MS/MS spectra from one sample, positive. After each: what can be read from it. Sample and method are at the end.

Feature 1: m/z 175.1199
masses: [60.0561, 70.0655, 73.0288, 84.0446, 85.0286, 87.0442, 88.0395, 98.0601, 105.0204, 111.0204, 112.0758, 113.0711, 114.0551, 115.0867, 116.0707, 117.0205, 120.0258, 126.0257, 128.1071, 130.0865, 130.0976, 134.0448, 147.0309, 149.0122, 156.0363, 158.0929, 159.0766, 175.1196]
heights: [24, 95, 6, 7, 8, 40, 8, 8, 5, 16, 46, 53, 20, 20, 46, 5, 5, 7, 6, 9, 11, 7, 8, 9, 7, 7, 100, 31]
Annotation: Likely Arginine, NC(N)=NCCCC(N)C(=O)O (C6H14N4O2, [M+H]+). Class: Carboxylic acids and derivatives. Retention 0.3 min.
Peak assignments: 175.1196 C6H15N4O2+ (precursor) | 158.0929 C6H12N3O2+ loss of NH3 | 130.0976 C5H12N3O+ loss of CH3NO | 116.0707 C5H10NO2+ (piece *CCCC(N)C(=O)O) | 115.0867 C5H11N2O+ loss of CH4N2O | 114.0551 C5H8NO2+ loss of CH7N3 | 113.0711 C5H9N2O+ loss of CH6N2O | 98.0601 C5H8NO+ loss of CH7N3O | 88.0395 C3H6NO2+ loss of C3H9N3 | 87.0442 C4H7O2+ loss of C2H8N4 | 85.0286 C4H5O2+ loss of C2H10N4 | 84.0446 C4H6NO+ loss of C2H9N3O | 73.0288 C3H5O2+ | 70.0655 C4H8N+
Possible structures for C6H14N4O2 [M+H]+ (probability): 85% Arginine, NC(N)=NCCCC(N)C(=O)O | 15% none of these

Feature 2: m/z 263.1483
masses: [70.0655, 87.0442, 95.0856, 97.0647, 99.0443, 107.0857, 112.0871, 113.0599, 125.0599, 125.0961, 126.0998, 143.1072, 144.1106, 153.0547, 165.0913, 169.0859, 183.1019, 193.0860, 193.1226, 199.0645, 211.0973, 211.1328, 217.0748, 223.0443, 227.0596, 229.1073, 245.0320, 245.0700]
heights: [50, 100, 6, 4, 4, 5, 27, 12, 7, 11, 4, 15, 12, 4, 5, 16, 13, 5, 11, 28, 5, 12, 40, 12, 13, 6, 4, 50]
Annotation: Fragments with one fitting formula: 95.0856 C7H11+, 87.0442 C4H7O2+, 70.0655 C4H8N+. No confident formula. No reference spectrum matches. Retention 1.0 min.

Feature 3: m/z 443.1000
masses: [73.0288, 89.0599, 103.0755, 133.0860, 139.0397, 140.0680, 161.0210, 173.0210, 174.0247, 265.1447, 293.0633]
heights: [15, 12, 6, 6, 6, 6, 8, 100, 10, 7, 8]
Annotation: Fragments with one fitting formula: 139.0397 C7H7O3+, 89.0599 C4H9O2+, 73.0288 C3H5O2+. No confident formula. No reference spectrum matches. Retention 1.6 min.

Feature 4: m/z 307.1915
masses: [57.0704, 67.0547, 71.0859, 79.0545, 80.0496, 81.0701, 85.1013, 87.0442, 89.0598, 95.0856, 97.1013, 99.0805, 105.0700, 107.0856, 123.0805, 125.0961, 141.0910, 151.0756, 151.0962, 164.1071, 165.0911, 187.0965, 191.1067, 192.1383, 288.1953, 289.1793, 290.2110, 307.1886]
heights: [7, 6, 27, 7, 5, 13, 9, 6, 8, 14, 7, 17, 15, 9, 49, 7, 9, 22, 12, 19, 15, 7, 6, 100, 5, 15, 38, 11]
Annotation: Composition C18H27O4+; not identified further. A better scan would help confirm this. Retention 4.0 min.
Peak assignments: 307.1886 C18H27O4+ (precursor) | 289.1793 C18H25O3+ loss of H2O | 191.1067 C12H15O2+ | 187.0965 C9H15O4+ | 165.0911 C10H13O2+ | 151.0962 C6H15O4+ | 151.0756 C9H11O2+ | 141.0910 C8H13O2+ | 125.0961 C8H13O+ | 123.0805 C8H11O+ | 107.0856 C8H11+ | 105.0700 C8H9+ | 99.0805 C6H11O+ | 97.1013 C7H13+ | 95.0856 C7H11+ | 87.0442 C4H7O2+ | 85.1013 C6H13+ | 81.0701 C6H9+ | 79.0545 C6H7+ | 71.0859 C5H11+ | 67.0547 C5H7+ | 57.0704 C4H9+

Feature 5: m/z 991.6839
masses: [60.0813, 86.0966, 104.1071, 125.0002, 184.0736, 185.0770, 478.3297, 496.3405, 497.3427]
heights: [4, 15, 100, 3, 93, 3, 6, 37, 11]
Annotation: Fragments with one fitting formula: 104.1071 C5H14NO+, 86.0966 C5H12N+. No confident formula. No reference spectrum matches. Retention 4.1 min.

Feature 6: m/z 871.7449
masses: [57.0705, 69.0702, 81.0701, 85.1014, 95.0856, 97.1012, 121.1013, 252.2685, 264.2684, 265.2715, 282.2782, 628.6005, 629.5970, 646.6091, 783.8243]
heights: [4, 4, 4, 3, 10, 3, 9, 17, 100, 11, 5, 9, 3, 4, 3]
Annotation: Fragments with one fitting formula: 121.1013 C9H13+, 95.0856 C7H11+. No confident formula. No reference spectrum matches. Retention 5.9 min.

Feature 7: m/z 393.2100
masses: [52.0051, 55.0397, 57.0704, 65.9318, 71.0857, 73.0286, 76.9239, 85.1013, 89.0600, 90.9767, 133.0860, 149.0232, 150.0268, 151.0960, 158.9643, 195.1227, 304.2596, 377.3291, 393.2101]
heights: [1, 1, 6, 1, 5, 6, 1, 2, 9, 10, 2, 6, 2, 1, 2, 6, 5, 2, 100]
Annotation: Composition C16H34NaO9+; not identified further. Class: Organooxygen compounds. Another ion of the same compound would help confirm this. Retention 6.7 min.
Peak assignments: 393.2101 C16H34NaO9+ (precursor) | 195.1227 C8H19O5+ | 151.0960 C6H15O4+ | 149.0232 C8H5O3+ | 133.0860 C6H13O3+ | 89.0600 C4H9O2+ | 85.1013 C6H13+ | 73.0286 C3H5O2+ | 71.0857 C5H11+ | 57.0704 C4H9+

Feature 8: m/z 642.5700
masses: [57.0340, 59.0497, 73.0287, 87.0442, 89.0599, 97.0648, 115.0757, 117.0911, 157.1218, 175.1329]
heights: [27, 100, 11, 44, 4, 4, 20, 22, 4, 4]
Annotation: Fragments with one fitting formula: 87.0442 C4H7O2+, 73.0287 C3H5O2+, 59.0497 C3H7O+, 57.0340 C3H5O+. Tentative formulas, best first: C38H76NO6+ 0.45. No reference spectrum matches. Retention 7.0 min.

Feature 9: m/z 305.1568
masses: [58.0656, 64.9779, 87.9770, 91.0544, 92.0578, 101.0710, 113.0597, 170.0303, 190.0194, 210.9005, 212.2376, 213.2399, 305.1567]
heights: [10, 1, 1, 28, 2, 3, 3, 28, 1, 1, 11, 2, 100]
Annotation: Composition C12H26NaO7+; not identified further. Another ion of the same compound would help confirm this. Retention 7.5 min.

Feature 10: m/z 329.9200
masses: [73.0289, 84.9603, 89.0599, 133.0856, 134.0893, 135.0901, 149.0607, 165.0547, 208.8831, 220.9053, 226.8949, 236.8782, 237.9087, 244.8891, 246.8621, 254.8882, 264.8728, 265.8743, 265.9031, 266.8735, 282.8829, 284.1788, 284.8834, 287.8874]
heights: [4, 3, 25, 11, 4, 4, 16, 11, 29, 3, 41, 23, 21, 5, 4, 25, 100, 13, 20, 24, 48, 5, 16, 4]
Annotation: Likely inorganic or metal-containing ion. Retention 8.0 min.

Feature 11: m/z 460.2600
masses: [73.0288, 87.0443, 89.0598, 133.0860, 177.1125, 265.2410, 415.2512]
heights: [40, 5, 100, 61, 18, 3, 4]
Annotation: Fragments with one fitting formula: 89.0598 C4H9O2+, 73.0288 C3H5O2+. No confident formula. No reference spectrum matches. Retention 8.1 min.

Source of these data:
Organism or sample type: Homo sapiens
Mass spectrometer: Q Exactive
This injection: method: C18 reverse phase, positive ESI, Q Exactive; material: feces; extract: ethanol-water (9:1); time: day 3
